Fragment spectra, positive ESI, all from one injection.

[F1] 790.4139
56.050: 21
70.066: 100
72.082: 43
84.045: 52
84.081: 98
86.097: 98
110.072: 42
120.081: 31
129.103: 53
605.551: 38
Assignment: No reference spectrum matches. No formula scored well. Low-mass fragments fit 120.081 C8H10N+, 110.072 C5H8N3+, 86.097 C5H12N+, 84.081 C5H10N+, 84.045 C4H6NO+, 72.082 C4H10N+, 70.066 C4H8N+, 56.050 C3H6N+. Possible markers: 120.081 (phenylalanine immonium), 110.072 (histidine immonium), 84.081 (lysine or pipecolate immonium). Retention 2.6 min.

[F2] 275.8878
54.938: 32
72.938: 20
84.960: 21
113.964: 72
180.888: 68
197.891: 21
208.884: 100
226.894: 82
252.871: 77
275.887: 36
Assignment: Likely inorganic or metal-containing ion. Retention 6.2 min.

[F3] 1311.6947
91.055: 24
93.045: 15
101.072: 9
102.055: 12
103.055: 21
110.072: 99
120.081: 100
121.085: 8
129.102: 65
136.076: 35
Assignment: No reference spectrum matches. No formula scored well. Low-mass fragments fit 136.076 C8H10NO+, 120.081 C8H10N+, 110.072 C5H8N3+, 103.055 C8H7+, 102.055 C4H8NO2+, 101.072 C4H9N2O+, 93.045 C5H5N2+, 91.055 C7H7+. Possible markers: 136.076 (tyrosine immonium), 120.081 (phenylalanine immonium), 110.072 (histidine immonium). Retention 6.0 min.

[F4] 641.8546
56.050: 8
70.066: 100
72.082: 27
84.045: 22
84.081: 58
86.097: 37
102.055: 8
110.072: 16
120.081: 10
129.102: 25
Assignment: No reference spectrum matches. No formula scored well. Low-mass fragments fit 120.081 C8H10N+, 110.072 C5H8N3+, 102.055 C4H8NO2+, 86.097 C5H12N+, 84.081 C5H10N+, 84.045 C4H6NO+, 72.082 C4H10N+, 70.066 C4H8N+, 56.050 C3H6N+. Possible markers: 110.072 (histidine immonium), 86.097 (leucine or isoleucine immonium), 84.081 (lysine or pipecolate immonium). Retention 2.3 min.

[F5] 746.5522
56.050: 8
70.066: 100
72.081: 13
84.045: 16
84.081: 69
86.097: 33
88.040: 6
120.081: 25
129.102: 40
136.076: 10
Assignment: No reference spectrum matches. No formula scored well. Low-mass fragments fit 120.081 C8H10N+, 88.040 C3H6NO2+, 86.097 C5H12N+, 84.081 C5H10N+, 84.045 C4H6NO+, 72.081 C4H10N+, 70.066 C4H8N+, 56.050 C3H6N+. Possible markers: 120.081 (phenylalanine immonium), 86.097 (leucine or isoleucine immonium), 84.081 (lysine or pipecolate immonium). Retention 2.4 min.

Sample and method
Source: Mus musculus
Instrument: Q Exactive Plus
Extract: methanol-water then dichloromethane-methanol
Material: lung tissue
Health: influenza
Treatment: influenza A virus infection
Method: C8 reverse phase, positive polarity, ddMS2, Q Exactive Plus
Latitude and longitude as deposited: 35.19 N, 97.44 W
Study: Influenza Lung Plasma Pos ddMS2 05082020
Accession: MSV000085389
